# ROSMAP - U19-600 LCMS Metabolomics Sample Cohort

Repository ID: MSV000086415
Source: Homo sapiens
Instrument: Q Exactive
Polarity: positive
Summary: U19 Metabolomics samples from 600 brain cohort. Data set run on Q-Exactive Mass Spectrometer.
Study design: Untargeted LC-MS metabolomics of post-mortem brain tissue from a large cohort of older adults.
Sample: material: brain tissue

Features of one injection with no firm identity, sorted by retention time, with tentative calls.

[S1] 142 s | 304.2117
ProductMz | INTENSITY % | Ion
83.0497 | 5 | C5H7O+
84.0451 | 5 | 
88.0399 | 12 | 
90.9771 | 21 | 
91.8871 | 5 | 
95.0496 | 4 | 
97.0653 | 5 | C6H9O+
99.0445 | 12 | C5H7O2+
101.0601 | 37 | C5H9O2+
102.0554 | 7 | 
109.1017 | 4 | 
119.0854 | 4 | C9H11+
121.1012 | 6 | C9H13+
125.0962 | 8 | C8H13O+
130.0500 | 15 | 
143.1067 | 14 | C8H15O2+
148.0606 | 21 | 
149.0963 | 26 | C10H13O+
161.1324 | 5 | C12H17+
165.0912 | 5 | C10H13O2+
167.9680 | 4 | 
170.9329 | 4 | 
171.2225 | 4 | 
183.1013 | 4 | 
189.1276 | 9 | C13H17O+
205.1219 | 5 | C13H17O2+ (loss of C2H13NO3)
207.1379 | 100 | C13H19O2+ (loss of C2H11NO3)
211.1322 | 4 | 
223.1331 | 7 | C13H19O3+ (loss of C2H11NO2)
225.1485 | 25 | C13H21O3+ (loss of C2H9NO2)
226.8940 | 4 | 
241.1433 | 7 | C13H21O4+ (loss of C2H9NO)
243.1589 | 8 | C13H23O4+ (loss of C2H7NO)
259.1549 | 7 | C13H23O5+ (loss of C2H7N)
297.3706 | 4 | 
304.2119 | 6 | precursor
Which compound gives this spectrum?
Tentative composition C15H30NO5+. Confidence 0.81.

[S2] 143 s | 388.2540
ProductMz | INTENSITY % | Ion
87.0446 | 4 | 
89.0603 | 100 | C4H9O2+ (*CCOCCO)
90.0637 | 4 | 
133.0861 | 61 | C6H13O3+ (*CCOCCOCCO)
134.0894 | 4 | 
177.1122 | 15 | C8H17O4+ (*CCOCCOCCOCCO)
209.1537 | 3 | 
371.2275 | 16 | C16H35O9+ (loss of NH3)
372.2310 | 4 | 
What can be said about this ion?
[M+NH4]+ of C16H34O9, probably Octaethylene glycol, OCCOCCOCCOCCOCCOCCOCCOCCO. Class: Organooxygen compounds. Confidence 0.90.
Structure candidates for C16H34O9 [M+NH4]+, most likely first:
Octaethylene glycol, OCCOCCOCCOCCOCCOCCOCCOCCO (90%)
none of these (10%)

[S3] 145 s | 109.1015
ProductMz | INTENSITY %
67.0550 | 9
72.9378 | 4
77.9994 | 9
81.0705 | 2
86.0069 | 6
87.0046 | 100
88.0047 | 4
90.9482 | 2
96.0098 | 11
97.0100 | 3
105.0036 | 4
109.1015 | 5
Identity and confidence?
The ion is C8H13+. A better scan would help confirm this. Some main peaks are unassigned, so the spectrum may be mixed.

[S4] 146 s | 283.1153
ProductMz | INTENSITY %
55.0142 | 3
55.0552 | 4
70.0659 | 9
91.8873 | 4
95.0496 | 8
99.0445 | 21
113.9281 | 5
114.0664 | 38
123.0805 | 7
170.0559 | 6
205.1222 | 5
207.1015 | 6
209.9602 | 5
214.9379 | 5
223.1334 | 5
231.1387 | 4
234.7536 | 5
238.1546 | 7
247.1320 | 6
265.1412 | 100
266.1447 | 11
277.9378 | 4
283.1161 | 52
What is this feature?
The ion is C12H20NaO6+. Another ion of the same compound would help confirm this.

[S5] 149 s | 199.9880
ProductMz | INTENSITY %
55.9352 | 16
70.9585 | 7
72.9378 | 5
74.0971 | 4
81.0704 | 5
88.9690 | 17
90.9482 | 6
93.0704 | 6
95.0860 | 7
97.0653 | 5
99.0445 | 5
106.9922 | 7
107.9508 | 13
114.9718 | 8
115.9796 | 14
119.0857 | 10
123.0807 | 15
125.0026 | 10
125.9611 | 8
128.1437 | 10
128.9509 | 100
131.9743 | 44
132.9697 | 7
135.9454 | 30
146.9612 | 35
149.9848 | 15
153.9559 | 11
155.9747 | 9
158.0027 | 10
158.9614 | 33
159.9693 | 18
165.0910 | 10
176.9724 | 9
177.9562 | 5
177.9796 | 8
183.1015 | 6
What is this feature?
Likely inorganic or metal-containing ion. Confidence 0.80.

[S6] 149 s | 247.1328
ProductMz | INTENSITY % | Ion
55.0550 | 9 | C4H7+
69.0342 | 10 | C4H5O+
72.0450 | 10 | 
81.0705 | 9 | C6H9+
83.0861 | 37 | C6H11+
85.0402 | 9 | 
91.8883 | 13 | 
93.0703 | 11 | C7H9+
95.0497 | 20 | C6H7O+
99.0444 | 13 | C5H7O2+
105.0704 | 11 | C8H9+
107.0858 | 12 | C8H11+
109.0652 | 12 | C7H9O+
111.0808 | 10 | C7H11O+
119.0857 | 16 | C9H11+
123.0807 | 34 | C8H11O+
124.0871 | 100 | 
131.0855 | 17 | C10H11+
135.0806 | 11 | C9H11O+
139.0754 | 9 | C8H11O2+
145.1011 | 14 | C11H13+
153.0909 | 19 | C9H13O2+ (loss of C6H6O)
173.1325 | 11 | C13H17+ (loss of C2H2O3)
175.0967 | 17 | 
183.1171 | 9 | C14H15+ (loss of CH2O2 + H2O)
189.0908 | 9 | C12H13O2+ (loss of C3H6O)
193.1219 | 13 | C12H17O2+ (loss of C3H2O)
199.1115 | 33 | C14H15O+ (loss of CH4O2)
211.1116 | 19 | C15H15O+ (loss of 2 H2O)
211.1330 | 17 | 
213.1121 | 26 | 
217.1219 | 9 | C14H17O2+ (loss of CH2O)
224.9272 | 23 | 
229.1218 | 17 | C15H17O2+ (loss of H2O)
231.1228 | 12 | 
247.1331 | 22 | precursor
Which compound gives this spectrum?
The ion is C15H19O3+. Confidence 0.99.

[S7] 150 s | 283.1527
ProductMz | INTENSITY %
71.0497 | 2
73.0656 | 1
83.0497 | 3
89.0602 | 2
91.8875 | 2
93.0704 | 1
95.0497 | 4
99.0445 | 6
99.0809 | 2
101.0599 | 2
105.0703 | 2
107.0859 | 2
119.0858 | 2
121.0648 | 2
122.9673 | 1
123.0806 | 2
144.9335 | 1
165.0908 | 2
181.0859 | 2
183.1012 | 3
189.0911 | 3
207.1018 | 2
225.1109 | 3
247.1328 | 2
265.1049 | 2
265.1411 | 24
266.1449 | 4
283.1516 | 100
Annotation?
By mass alone: 123.0806 C8H11O+, 121.0648 C8H9O+, 119.0858 C9H11+, 107.0859 C8H11+, 105.0703 C8H9+, 101.0599 C5H9O2+, 99.0809 C6H11O+, 99.0445 C5H7O2+, 95.0497 C6H7O+, 93.0704 C7H9+, 89.0602 C4H9O2+, 83.0497 C5H7O+, 71.0497 C4H7O+. No confident formula. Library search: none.

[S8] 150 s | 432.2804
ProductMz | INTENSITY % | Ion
85.0289 | 4 | 
87.0446 | 6 | C4H7O2+
89.0602 | 100 | C4H9O2+ (*CCOCCO)
90.0636 | 5 | 
131.0704 | 2 | 
133.0860 | 65 | C6H13O3+ (*CCOCCOCCO)
134.0893 | 5 | 
145.0495 | 2 | 
177.1121 | 13 | C8H17O4+ (*CCOCCOCCOCCO)
415.2534 | 8 | 
416.2572 | 2 | 
Identity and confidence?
[M+NH4]+ of C18H38O10, probably Nonaethylene glycol, OCCOCCOCCOCCOCCOCCOCCOCCOCCO. Class: Organooxygen compounds. Confidence 0.87.
Structure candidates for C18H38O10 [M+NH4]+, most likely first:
Nonaethylene glycol, OCCOCCOCCOCCOCCOCCOCCOCCOCCO (87%)
none of these (13%)

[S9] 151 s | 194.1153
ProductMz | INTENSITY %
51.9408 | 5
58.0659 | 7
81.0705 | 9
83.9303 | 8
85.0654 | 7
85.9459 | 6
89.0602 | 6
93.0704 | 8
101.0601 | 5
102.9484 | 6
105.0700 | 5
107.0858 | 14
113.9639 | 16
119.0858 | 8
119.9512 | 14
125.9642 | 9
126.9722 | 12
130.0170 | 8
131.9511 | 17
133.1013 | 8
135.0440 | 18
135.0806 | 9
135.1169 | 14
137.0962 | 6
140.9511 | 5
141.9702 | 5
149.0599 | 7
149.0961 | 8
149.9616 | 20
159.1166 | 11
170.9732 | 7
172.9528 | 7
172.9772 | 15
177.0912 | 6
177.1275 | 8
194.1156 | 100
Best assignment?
Likely inorganic or metal-containing ion. A better scan would help confirm this. Confidence 0.78.

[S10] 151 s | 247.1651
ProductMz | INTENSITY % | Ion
55.0551 | 7 | C4H7+
56.0504 | 5 | C3H6N+
60.0453 | 10 | C2H6NO+
67.0550 | 7 | C5H7+
69.0706 | 5 | C5H9+
71.0862 | 4 | C5H11+
72.0451 | 37 | C3H6NO+
74.0972 | 9 | C4H12N+
83.0863 | 8 | C6H11+
85.0402 | 40 | C3H5N2O+
87.0446 | 10 | 
91.0548 | 8 | C7H7+
91.8879 | 5 | 
93.0705 | 5 | C7H9+
95.0498 | 6 | C6H7O+
95.0862 | 9 | C7H11+
98.0242 | 10 | C4H4NO2+
99.0446 | 9 | C5H7O2+
109.1017 | 6 | C8H13+
124.0871 | 100 | 
125.0905 | 5 | 
137.0962 | 11 | C9H13O+
141.0914 | 8 | C8H13O2+
153.0910 | 21 | C9H13O2+ (loss of C2H10N2O2)
154.1228 | 18 | C9H16NO+ (loss of C2H7NO3)
155.1067 | 8 | C9H15O2+ (loss of C2H8N2O2)
155.1266 | 9 | 
169.0863 | 7 | C9H13O3+ (loss of C2H10N2O)
172.1338 | 12 | C9H18NO2+ (loss of C2H5NO2)
177.0913 | 5 | 
183.1013 | 7 | C10H15O3+ (loss of CH8N2O)
193.1228 | 5 | 
211.1331 | 9 | 
213.1128 | 9 | 
224.9275 | 19 | 
247.1650 | 44 | precursor
Identity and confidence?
Tentative composition C11H23N2O4+. A better scan would help confirm this. Confidence 0.86.

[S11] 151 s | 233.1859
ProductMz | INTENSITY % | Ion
55.0550 | 9 | C4H7+
60.0452 | 7 | C2H6NO+
83.0860 | 12 | C6H11+
95.0860 | 10 | C7H11+
97.1016 | 23 | C7H13+
107.0858 | 17 | C8H11+
109.1015 | 9 | C8H13+
113.9638 | 11 | 
119.0858 | 6 | C9H11+
124.1118 | 6 | C8H14N+
125.0960 | 30 | C8H13O+
131.9743 | 6 | 
135.0803 | 13 | 
135.1171 | 7 | C10H15+ (loss of CH10N2O3)
142.1227 | 7 | C8H16NO+ (loss of C3H9NO2)
143.1067 | 7 | C8H15O2+ (loss of C3H10N2O)
152.1074 | 10 | C9H14NO+ (loss of C2H11NO2)
153.0909 | 19 | 
155.0706 | 6 | 
155.1064 | 7 | C9H15O2+ (loss of C2H10N2O)
163.1117 | 7 | 
164.9300 | 11 | 
170.1175 | 100 | C9H16NO2+ (loss of C2H9NO)
171.1206 | 14 | 
172.1332 | 16 | C9H18NO2+ (loss of C2H7NO)
173.0594 | 10 | 
173.1171 | 11 | C9H17O3+ (loss of C2H8N2)
181.1220 | 13 | 
188.9246 | 11 | 
193.8703 | 6 | 
193.9299 | 33 | 
196.1333 | 18 | 
211.9403 | 8 | 
214.1437 | 15 | 
215.1464 | 11 | 
217.1430 | 12 | 
Best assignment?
Tentative composition C11H25N2O3+. Another ion of the same compound would help confirm this. Confidence 0.85.

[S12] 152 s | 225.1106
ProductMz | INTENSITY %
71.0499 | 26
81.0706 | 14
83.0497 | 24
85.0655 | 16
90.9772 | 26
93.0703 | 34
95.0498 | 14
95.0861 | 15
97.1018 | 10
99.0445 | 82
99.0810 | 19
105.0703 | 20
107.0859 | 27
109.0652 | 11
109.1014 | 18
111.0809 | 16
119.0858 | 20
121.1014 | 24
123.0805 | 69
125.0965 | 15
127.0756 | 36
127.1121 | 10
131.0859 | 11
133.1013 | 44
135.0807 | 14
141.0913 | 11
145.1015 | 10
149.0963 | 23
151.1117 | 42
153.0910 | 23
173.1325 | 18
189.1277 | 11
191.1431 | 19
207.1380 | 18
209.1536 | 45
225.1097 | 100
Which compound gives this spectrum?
Precursor loses C2H2O3 to 151.1117. By mass alone: 151.1117 C10H15O+, 149.0963 C10H13O+, 145.1015 C11H13+, 141.0913 C8H13O2+, 135.0807 C9H11O+, 133.1013 C10H13+, 131.0859 C10H11+, 127.1121 C8H15O+, 127.0756 C7H11O2+, 125.0965 C8H13O+, 123.0805 C8H11O+, 121.1014 C9H13+, 119.0858 C9H11+, 111.0809 C7H11O+, 109.1014 C8H13+, 109.0652 C7H9O+, 107.0859 C8H11+, 105.0703 C8H9+, 99.0810 C6H11O+, 99.0445 C5H7O2+, 97.1018 C7H13+, 95.0861 C7H11+, 93.0703 C7H9+, 83.0497 C5H7O+. No confident formula. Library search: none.

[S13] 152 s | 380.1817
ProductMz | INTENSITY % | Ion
53.9515 | 6 | 
72.0815 | 32 | C4H10N+
91.8875 | 12 | 
120.0808 | 14 | C8H10N+
127.0868 | 7 | C6H11N2O+
136.8835 | 6 | 
137.0235 | 5 | C7H5O3+
142.0864 | 14 | C7H12NO2+
154.8077 | 6 | 
154.8552 | 6 | 
156.8994 | 7 | 
166.0864 | 24 | C9H12NO2+
169.0972 | 10 | C8H13N2O2+
187.1078 | 100 | C8H15N2O3+
188.1111 | 9 | 
193.0495 | 7 | C10H9O4+
215.1026 | 18 | C9H15N2O4+
Annotation?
[M+H]+ of C18H25N3O6; a weak lead is Asp-Val-Phe, CC(C)C(NC(=O)C(N)CC(=O)O)C(=O)NC(Cc1ccccc1)C(=O)O or something close to it. Class: Polypeptides. Confidence 0.65.
Structure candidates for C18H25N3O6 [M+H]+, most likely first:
Asp-Val-Phe, CC(C)C(NC(=O)C(N)CC(=O)O)C(=O)NC(Cc1ccccc1)C(=O)O (65%)
none of these (35%)

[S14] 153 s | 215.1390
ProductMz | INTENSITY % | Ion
56.0503 | 13 | C3H6N+
67.0549 | 8 | C5H7+
69.0705 | 7 | C5H9+
91.0547 | 3 | 
93.0703 | 2 | 
95.0860 | 4 | C7H11+
109.1015 | 24 | C8H13+
111.1171 | 3 | 
119.0857 | 5 | C9H11+ (loss of CH8N2O3)
136.1121 | 3 | 
137.0961 | 23 | C9H13O+ (loss of CH6N2O2)
138.0994 | 2 | 
154.1226 | 100 | C9H16NO+ (loss of CH3NO2)
155.1066 | 3 | 
155.1258 | 12 | 
172.1331 | 41 | C9H18NO2+ (loss of HNCO)
173.1172 | 2 | 
173.1366 | 4 | 
197.1284 | 3 | 
Identity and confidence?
[M+H]+ of C10H18N2O3, probably Dethiobiotin, CC1NC(=O)NC1CCCCCC(=O)O. Confidence 0.78.
Structure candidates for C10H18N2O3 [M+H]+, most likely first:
Dethiobiotin, CC1NC(=O)NC1CCCCCC(=O)O (78%)
none of these (22%)

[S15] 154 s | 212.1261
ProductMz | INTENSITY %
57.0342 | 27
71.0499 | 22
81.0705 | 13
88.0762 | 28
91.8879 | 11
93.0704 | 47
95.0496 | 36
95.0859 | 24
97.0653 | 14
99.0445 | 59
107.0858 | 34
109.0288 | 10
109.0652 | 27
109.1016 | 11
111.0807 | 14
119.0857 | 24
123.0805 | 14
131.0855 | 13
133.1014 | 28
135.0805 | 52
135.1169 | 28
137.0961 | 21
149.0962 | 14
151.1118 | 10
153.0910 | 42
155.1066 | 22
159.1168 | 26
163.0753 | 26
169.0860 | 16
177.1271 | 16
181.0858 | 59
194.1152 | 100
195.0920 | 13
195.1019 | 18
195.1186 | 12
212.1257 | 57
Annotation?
Precursor loses H2O to 194.1152. By mass alone: 155.1066 C9H15O2+, 88.0762 C4H10NO+. No confident formula. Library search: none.

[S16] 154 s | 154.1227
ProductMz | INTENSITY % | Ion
51.9409 | 2 | 
55.0550 | 11 | C4H7+ (loss of C5H9NO)
56.0503 | 14 | C3H6N+ (loss of C6H10O)
57.0344 | 3 | 
57.0708 | 2 | 
59.0500 | 4 | C3H7O+ (loss of C6H9N)
67.0549 | 97 | C5H7+ (loss of C4H9NO)
68.0585 | 2 | 
69.0707 | 4 | 
71.0500 | 3 | 
72.9378 | 38 | 
79.0551 | 2 | 
81.0705 | 15 | C6H9+ (loss of C3H7NO)
83.0861 | 7 | C6H11+ (loss of C3H5NO)
83.9305 | 2 | 
85.0654 | 3 | 
85.9461 | 3 | 
90.9482 | 14 | 
91.0547 | 8 | C7H7+ (loss of C2H9NO)
93.0703 | 7 | C7H9+ (loss of C2H7NO)
95.0498 | 4 | 
95.0859 | 8 | C7H11+ (loss of C2H5NO)
97.0654 | 3 | 
107.0862 | 3 | 
109.0653 | 4 | 
109.1014 | 39 | C8H13+ (loss of CH3NO)
111.0807 | 5 | C7H11O+ (loss of C2H5N)
113.9639 | 100 | 
119.0861 | 4 | C9H11+ (loss of H2O + NH3)
131.9743 | 24 | 
136.1123 | 2 | 
137.0964 | 4 | C9H13O+ (loss of NH3)
149.9616 | 3 | 
154.1225 | 25 | precursor
Identity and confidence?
The ion is C9H16NO+. Confidence 0.99.
